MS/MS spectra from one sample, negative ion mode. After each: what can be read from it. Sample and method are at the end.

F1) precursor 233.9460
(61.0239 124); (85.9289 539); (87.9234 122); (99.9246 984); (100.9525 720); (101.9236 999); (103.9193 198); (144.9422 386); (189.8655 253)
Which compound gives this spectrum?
Likely inorganic or metal-containing ion. The spectrum may be mixed. RT 263 s. Collision energy 40.

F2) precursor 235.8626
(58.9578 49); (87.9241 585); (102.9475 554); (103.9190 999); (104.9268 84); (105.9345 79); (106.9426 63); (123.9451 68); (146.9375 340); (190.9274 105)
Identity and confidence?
Likely inorganic or metal-containing ion. The spectrum may be mixed. RT 263 s. Collision energy 40.

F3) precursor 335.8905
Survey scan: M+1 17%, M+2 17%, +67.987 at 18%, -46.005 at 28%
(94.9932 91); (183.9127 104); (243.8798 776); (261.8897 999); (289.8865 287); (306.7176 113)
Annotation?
Likely inorganic or metal-containing ion. RT 264 s. Collision energy 40.

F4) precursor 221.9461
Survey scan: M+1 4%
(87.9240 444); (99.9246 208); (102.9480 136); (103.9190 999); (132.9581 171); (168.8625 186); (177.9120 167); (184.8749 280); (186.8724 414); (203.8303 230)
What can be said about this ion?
Likely inorganic or metal-containing ion. RT 264 s. Collision energy 40.

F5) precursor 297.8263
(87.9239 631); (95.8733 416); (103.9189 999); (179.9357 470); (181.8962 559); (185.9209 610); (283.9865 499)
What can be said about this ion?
Likely inorganic or metal-containing ion. The spectrum may be mixed. RT 264 s. Collision energy 40.

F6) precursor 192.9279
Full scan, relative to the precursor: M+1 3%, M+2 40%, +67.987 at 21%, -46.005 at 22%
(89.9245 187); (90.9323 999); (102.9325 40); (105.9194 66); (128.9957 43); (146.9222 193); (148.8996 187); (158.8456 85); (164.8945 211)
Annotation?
Likely inorganic or metal-containing ion. RT 264 s. Collision energy 40.

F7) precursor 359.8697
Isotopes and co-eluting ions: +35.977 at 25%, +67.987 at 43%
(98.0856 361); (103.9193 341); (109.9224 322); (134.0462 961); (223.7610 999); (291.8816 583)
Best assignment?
Likely inorganic or metal-containing ion. RT 264 s. Collision energy 40.

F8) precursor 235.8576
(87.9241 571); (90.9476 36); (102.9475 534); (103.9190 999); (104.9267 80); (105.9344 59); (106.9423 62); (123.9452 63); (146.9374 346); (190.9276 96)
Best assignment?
Likely inorganic or metal-containing ion. The spectrum may be mixed. RT 264 s. Collision energy 40.

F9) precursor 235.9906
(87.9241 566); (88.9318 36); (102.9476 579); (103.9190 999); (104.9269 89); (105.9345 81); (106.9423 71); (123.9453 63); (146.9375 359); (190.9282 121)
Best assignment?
Likely inorganic or metal-containing ion. The spectrum may be mixed. RT 264 s. Collision energy 40.

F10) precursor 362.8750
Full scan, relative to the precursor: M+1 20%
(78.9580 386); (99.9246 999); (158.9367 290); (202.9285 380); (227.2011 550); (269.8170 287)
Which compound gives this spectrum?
Likely inorganic or metal-containing ion. RT 265 s. Collision energy 40.

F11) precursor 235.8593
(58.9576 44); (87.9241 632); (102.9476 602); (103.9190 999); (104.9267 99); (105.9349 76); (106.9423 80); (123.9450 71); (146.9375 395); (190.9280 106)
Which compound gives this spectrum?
Likely inorganic or metal-containing ion. The spectrum may be mixed. RT 265 s. Collision energy 40.

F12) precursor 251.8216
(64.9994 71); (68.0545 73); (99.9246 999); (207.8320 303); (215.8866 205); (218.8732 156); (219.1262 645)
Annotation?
Likely inorganic or metal-containing ion. The spectrum may be mixed. RT 265 s. Collision energy 40.

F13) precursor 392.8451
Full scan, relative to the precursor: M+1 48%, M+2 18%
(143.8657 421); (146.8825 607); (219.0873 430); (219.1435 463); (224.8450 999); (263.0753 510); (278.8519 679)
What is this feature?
Likely inorganic or metal-containing ion. RT 265 s. Collision energy 40.

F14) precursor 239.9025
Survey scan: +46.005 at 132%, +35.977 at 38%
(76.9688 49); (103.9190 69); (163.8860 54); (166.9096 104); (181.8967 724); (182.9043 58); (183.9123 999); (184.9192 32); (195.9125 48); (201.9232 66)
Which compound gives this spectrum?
Likely inorganic or metal-containing ion. RT 265 s. Collision energy 40.

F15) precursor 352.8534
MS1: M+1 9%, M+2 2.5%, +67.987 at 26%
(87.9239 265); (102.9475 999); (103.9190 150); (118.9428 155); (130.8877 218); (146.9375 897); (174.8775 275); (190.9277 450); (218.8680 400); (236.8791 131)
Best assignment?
Likely inorganic or metal-containing ion. RT 265 s. Collision energy 40.

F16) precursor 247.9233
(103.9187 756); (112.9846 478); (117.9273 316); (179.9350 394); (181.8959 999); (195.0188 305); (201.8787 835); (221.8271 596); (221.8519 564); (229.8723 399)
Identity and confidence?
Likely inorganic or metal-containing ion. The spectrum may be mixed. RT 265 s. Collision energy 40.

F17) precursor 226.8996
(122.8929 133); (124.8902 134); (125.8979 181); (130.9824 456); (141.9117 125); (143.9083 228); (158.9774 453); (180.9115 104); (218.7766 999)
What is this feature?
Likely inorganic or metal-containing ion. The spectrum may be mixed. RT 265 s. Collision energy 40.

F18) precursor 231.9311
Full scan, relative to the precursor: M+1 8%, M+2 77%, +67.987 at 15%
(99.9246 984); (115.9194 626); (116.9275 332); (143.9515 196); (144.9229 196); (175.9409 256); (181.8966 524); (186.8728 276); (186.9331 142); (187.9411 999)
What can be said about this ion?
Likely inorganic or metal-containing ion. RT 265 s. Collision energy 40.

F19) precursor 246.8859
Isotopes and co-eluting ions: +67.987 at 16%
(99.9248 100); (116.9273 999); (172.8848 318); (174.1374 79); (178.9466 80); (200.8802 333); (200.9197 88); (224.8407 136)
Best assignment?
Likely inorganic or metal-containing ion. RT 265 s. Collision energy 40.

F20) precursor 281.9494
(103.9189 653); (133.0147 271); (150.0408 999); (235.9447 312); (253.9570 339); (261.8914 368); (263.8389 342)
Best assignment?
Likely inorganic or metal-containing ion. The spectrum may be mixed. RT 266 s. Collision energy 40.

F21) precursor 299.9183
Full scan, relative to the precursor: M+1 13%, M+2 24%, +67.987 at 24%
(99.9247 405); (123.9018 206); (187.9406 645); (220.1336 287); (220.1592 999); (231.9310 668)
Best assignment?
Likely inorganic or metal-containing ion. RT 266 s. Collision energy 40.

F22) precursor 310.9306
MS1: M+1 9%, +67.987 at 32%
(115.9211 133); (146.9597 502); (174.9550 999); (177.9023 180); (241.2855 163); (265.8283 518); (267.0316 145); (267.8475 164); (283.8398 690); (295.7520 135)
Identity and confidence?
Likely inorganic or metal-containing ion. RT 266 s. Collision energy 40.

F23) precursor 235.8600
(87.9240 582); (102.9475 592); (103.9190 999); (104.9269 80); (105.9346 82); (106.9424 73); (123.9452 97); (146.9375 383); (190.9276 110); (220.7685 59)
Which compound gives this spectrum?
Likely inorganic or metal-containing ion. The spectrum may be mixed. RT 266 s. Collision energy 40.

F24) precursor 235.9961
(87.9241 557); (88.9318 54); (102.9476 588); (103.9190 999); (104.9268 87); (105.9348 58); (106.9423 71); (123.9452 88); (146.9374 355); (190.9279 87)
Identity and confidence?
Likely inorganic or metal-containing ion. The spectrum may be mixed. RT 266 s. Collision energy 40.

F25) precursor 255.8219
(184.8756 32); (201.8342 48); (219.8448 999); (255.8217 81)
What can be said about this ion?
Likely inorganic or metal-containing ion. RT 266 s. Collision energy 40.

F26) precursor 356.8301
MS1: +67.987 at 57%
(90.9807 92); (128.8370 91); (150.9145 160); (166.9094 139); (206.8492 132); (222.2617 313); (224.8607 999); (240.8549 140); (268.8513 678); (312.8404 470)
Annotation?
Likely inorganic or metal-containing ion. RT 266 s. Collision energy 40.

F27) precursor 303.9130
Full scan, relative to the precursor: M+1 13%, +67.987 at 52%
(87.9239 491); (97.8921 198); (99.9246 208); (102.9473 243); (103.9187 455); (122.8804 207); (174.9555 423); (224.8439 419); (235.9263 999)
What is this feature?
Likely inorganic or metal-containing ion. RT 267 s. Collision energy 40.

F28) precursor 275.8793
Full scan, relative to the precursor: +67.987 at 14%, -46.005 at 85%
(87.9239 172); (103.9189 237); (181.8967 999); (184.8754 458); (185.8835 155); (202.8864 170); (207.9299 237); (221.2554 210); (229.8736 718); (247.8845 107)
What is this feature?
Likely inorganic or metal-containing ion. RT 267 s. Collision energy 40.

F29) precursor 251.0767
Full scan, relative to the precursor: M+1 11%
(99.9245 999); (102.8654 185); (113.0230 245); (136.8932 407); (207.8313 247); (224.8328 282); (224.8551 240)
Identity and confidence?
Likely inorganic or metal-containing ion. RT 267 s. Collision energy 40.

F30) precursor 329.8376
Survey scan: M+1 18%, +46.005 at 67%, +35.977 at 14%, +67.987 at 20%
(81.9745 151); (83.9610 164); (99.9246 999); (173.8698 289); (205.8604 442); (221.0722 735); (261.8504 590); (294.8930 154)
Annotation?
Likely inorganic or metal-containing ion. RT 267 s. Collision energy 40.

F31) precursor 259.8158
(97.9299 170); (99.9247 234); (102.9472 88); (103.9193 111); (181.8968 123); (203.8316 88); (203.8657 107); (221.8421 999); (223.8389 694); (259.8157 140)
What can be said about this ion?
Likely inorganic or metal-containing ion. RT 267 s. Collision energy 40.

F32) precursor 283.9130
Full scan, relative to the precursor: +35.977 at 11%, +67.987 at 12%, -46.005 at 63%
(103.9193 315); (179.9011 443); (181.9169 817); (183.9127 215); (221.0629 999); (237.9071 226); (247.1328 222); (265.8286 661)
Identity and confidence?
Likely inorganic or metal-containing ion. RT 267 s. Collision energy 40.

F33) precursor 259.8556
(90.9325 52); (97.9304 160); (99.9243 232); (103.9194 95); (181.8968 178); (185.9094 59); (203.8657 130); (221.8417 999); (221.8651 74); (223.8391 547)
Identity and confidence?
Likely inorganic or metal-containing ion. The spectrum may be mixed. RT 267 s. Collision energy 40.

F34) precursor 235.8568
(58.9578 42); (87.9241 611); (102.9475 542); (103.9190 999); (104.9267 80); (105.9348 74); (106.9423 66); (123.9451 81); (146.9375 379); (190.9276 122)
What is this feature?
Likely inorganic or metal-containing ion. The spectrum may be mixed. RT 267 s. Collision energy 40.

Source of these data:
Source: Edwardsiella tarda
Acquired on: Agilent 6470A
Treatment: control (no arginine)
Time: 5 h
Strain: ATCC 15947
Material: Bacterial cells
Medium: M9 minimal medium
This injection: chromatography: Normal phase; Agilent ZORBAX Eclipse Plus C18 (100 x 2.1 mm, 3.5 µm)
Title: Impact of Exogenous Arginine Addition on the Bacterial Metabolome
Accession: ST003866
